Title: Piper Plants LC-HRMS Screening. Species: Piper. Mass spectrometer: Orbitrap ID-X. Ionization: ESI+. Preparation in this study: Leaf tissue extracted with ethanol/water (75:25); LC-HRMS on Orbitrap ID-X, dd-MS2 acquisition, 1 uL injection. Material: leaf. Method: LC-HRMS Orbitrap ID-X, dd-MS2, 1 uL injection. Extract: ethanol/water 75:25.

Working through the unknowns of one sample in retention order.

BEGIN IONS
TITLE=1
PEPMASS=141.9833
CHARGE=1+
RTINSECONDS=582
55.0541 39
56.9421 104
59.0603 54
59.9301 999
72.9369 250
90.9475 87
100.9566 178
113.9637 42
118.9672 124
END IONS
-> Likely inorganic or metal-containing ion.

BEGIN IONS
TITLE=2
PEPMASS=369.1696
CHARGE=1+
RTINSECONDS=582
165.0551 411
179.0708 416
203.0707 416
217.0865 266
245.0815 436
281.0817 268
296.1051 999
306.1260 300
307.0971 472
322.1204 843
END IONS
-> Ion formula probably C22H25O5+.
Peak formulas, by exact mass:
  165.0551 = C9H9O3+
  179.0708 = C10H11O3+
  203.0707 = C12H11O3+
  217.0865 = C13H13O3+
  245.0815 = C14H13O4+
  307.0971 = C19H15O4+
  322.1204 = C20H18O4+•

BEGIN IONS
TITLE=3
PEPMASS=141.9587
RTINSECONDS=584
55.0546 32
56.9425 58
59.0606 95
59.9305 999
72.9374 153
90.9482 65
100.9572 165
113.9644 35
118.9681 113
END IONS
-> Likely inorganic or metal-containing ion.

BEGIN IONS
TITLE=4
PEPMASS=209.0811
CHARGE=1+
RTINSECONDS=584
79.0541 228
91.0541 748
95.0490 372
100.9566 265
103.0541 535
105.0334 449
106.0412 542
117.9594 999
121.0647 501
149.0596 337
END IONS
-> Ion formula C11H13O4+; adduct and structure open. May be an in-source fragment.
Peak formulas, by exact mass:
  79.0541 = C6H7+
  91.0541 = C7H7+
  95.0490 = C6H7O+
  103.0541 = C8H7+
  105.0334 = C7H5O+
  106.0412 = C7H6O+•
  121.0647 = C8H9O+
  149.0596 = C9H9O2+

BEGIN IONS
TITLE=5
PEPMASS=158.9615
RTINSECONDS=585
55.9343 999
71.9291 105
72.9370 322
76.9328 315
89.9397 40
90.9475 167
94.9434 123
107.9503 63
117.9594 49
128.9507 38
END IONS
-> Likely inorganic or metal-containing ion.

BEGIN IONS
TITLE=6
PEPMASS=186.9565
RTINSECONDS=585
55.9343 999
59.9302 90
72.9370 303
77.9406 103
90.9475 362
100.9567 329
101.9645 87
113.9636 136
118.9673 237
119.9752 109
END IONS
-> Likely inorganic or metal-containing ion.

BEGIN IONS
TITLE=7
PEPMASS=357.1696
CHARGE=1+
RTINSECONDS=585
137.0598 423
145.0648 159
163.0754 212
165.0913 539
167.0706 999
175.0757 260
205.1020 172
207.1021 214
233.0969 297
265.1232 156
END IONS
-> Ion formula C21H25O5+; adduct and structure open.
Peak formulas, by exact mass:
  137.0598 = C8H9O2+
  145.0648 = C10H9O+
  163.0754 = C10H11O2+
  165.0913 = C10H13O2+
  167.0706 = C9H11O3+
  175.0757 = C11H11O2+
  205.1020 = C16H13+
  207.1021 = C12H15O3+
Possible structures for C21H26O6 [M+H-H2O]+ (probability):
  C=CCC12C=C(OC)C(=O)C(OC)(C(c3ccc(O)c(OC)c3)C1C)C2O (0.21)
  something else (0.79)

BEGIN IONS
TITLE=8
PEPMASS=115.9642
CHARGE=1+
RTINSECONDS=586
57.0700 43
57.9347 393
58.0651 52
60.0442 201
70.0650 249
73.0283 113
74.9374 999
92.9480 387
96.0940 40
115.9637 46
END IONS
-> Probably not a sample metabolite as such: nickel adduct ion, NiC2H4NO+.

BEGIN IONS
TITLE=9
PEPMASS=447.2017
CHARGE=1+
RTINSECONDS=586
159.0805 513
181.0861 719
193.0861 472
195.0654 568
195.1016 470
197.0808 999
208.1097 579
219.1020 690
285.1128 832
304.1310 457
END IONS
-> Ion C24H31O8+, likely [M+H]+ of C24H30O8; structure open.
Peak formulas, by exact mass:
  159.0805 = C11H11O+
  181.0861 = C10H13O3+
  193.0861 = C11H13O3+
  195.0654 = C10H11O4+
  195.1016 = C11H15O3+
  197.0808 = C10H13O4+
  208.1097 = C12H16O3+•
  219.1020 = C13H15O3+
  285.1128 = C17H17O4+
  304.1310 = C17H20O5+•

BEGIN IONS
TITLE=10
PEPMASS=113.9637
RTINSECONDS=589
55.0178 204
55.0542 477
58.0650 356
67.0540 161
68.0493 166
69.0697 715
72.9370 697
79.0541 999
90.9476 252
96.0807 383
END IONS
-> No confident formula. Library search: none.

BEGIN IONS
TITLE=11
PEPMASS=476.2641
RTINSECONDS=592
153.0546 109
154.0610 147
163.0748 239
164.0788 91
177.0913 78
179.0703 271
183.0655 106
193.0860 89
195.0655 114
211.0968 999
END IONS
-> Ion formula probably C26H38NO7+.
Peak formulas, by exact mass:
  153.0546 = C8H9O3+
  163.0748 = C10H11O2+
  177.0913 = C11H13O2+
  179.0703 = C10H11O3+
  183.0655 = C9H11O4+
  193.0860 = C11H13O3+
  195.0655 = C10H11O4+
  211.0968 = C11H15O4+

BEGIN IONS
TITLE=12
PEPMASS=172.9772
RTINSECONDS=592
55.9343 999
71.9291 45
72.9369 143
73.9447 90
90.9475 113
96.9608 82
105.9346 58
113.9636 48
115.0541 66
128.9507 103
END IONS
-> Likely inorganic or metal-containing ion.

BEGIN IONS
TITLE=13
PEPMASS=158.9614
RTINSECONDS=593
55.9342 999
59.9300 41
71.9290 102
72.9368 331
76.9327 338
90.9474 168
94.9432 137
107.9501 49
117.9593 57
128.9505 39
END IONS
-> Likely inorganic or metal-containing ion.

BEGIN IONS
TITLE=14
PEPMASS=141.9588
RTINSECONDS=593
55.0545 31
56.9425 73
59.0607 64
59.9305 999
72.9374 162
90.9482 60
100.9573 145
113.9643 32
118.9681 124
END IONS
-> Likely inorganic or metal-containing ion.

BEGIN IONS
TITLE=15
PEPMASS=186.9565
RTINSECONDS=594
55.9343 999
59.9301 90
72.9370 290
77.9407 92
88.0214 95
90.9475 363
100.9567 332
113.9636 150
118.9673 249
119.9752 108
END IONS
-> Likely inorganic or metal-containing ion.

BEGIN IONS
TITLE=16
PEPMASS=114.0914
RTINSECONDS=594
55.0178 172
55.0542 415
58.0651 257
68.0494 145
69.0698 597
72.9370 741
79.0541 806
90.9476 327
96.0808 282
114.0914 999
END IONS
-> Ion C6H12NO+, likely [M+H]+ of C6H11NO; structure open.
Peak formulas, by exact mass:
  55.0178 = C3H3O+
  55.0542 = C4H7+
  58.0651 = C3H8N+
  68.0494 = C4H6N+
  69.0698 = C5H9+
  79.0541 = C6H7+
  96.0808 = C6H10N+
  114.0914 = precursor
Possible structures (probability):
  Caprolactam, OC1=NCCCCC1 as [M+H]+ (0.12)
  Aminocaproic acid, NCCCCCC(=O)O as [M+H-H2O]+ (0.04)
  Leucine, CC(C)CC(N)C(=O)O as [M+H-H2O]+ (0.04)
  3-iminohexan-2-one, CCCC(=N)C(C)=O as [M+H]+ (0.03)
  something else (0.77)

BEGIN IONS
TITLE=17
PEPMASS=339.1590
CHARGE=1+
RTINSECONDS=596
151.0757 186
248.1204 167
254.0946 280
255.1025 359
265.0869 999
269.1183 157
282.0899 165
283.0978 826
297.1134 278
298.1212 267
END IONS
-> Ion C21H23O4+, likely [M+H]+ of C21H22O4; structure open.

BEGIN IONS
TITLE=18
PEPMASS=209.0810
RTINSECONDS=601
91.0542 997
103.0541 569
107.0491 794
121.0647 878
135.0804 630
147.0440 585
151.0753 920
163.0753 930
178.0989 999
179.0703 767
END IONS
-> Ion formula C11H13O4+; adduct and structure open.
Peak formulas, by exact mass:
  91.0542 = C7H7+
  103.0541 = C8H7+
  107.0491 = C7H7O+
  121.0647 = C8H9O+
  135.0804 = C9H11O+
  147.0440 = C9H7O2+
  151.0753 = C9H11O2+
  163.0753 = C10H11O2+
  179.0703 = C10H11O3+

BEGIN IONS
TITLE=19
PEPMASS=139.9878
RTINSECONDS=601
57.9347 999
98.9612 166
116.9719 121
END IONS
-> Likely inorganic or metal-containing ion.

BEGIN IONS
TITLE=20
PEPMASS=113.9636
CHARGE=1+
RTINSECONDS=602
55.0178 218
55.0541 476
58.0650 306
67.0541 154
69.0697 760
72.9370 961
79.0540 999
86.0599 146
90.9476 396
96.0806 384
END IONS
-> No confident formula. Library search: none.

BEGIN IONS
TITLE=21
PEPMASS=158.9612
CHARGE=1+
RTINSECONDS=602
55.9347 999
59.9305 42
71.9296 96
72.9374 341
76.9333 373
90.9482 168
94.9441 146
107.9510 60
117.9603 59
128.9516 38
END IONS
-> Likely inorganic or metal-containing ion.

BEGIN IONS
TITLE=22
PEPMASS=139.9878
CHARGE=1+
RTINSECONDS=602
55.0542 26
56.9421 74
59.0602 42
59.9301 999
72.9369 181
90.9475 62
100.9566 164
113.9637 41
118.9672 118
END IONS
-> Likely inorganic or metal-containing ion.

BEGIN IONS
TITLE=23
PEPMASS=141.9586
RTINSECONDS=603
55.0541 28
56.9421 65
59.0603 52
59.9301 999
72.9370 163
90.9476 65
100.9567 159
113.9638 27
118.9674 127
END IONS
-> Likely inorganic or metal-containing ion.

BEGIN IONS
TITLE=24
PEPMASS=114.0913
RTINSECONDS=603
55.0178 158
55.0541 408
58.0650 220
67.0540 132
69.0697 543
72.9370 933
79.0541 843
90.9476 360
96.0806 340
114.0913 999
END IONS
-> Ion C6H12NO+, likely [M+H]+ of C6H11NO; structure open.
Peak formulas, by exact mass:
  55.0178 = C3H3O+
  55.0541 = C4H7+
  58.0650 = C3H8N+
  67.0540 = C5H7+
  69.0697 = C5H9+
  79.0541 = C6H7+
  96.0806 = C6H10N+
  114.0913 = precursor
Possible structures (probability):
  Caprolactam, OC1=NCCCCC1 as [M+H]+ (0.12)
  Aminocaproic acid, NCCCCCC(=O)O as [M+H-H2O]+ (0.04)
  Leucine, CC(C)CC(N)C(=O)O as [M+H-H2O]+ (0.04)
  3-iminohexan-2-one, CCCC(=N)C(C)=O as [M+H]+ (0.03)
  something else (0.77)

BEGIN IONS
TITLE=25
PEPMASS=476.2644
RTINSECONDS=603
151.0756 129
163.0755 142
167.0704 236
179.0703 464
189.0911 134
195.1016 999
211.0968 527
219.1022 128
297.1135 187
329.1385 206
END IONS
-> Ion formula probably C26H38NO7+.
Peak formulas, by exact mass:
  151.0756 = C9H11O2+
  163.0755 = C10H11O2+
  167.0704 = C9H11O3+
  179.0703 = C10H11O3+
  189.0911 = C12H13O2+
  195.1016 = C11H15O3+
  211.0968 = C11H15O4+
  219.1022 = C13H15O3+
  329.1385 = C19H21O5+

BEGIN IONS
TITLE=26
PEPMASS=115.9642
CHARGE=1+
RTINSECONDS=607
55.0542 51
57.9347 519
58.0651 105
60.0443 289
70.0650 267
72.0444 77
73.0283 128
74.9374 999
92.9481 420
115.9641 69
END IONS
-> Probably not a sample metabolite as such: nickel adduct ion, NiC2H4NO+.

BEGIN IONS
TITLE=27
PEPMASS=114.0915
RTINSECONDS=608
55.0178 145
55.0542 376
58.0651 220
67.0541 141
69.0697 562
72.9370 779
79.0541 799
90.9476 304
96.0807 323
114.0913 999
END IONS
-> Ion C6H12NO+, likely [M+H]+ of C6H11NO; structure open.
Peak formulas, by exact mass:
  55.0178 = C3H3O+
  55.0542 = C4H7+
  58.0651 = C3H8N+
  67.0541 = C5H7+
  69.0697 = C5H9+
  79.0541 = C6H7+
  96.0807 = C6H10N+
  114.0913 = precursor
Possible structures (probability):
  Caprolactam, OC1=NCCCCC1 as [M+H]+ (0.12)
  Aminocaproic acid, NCCCCCC(=O)O as [M+H-H2O]+ (0.04)
  Leucine, CC(C)CC(N)C(=O)O as [M+H-H2O]+ (0.04)
  3-iminohexan-2-one, CCCC(=N)C(C)=O as [M+H]+ (0.03)
  something else (0.77)

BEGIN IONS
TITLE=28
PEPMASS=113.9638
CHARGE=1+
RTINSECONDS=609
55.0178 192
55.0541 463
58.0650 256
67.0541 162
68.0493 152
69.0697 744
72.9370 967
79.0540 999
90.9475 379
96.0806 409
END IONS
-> No confident formula. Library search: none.

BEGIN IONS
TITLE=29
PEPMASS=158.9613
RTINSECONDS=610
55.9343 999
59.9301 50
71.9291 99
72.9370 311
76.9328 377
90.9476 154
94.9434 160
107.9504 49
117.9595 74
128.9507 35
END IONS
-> Likely inorganic or metal-containing ion.

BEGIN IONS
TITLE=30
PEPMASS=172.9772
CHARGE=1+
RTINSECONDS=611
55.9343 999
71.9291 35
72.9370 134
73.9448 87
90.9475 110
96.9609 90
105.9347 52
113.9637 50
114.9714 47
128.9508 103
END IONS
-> Likely inorganic or metal-containing ion.
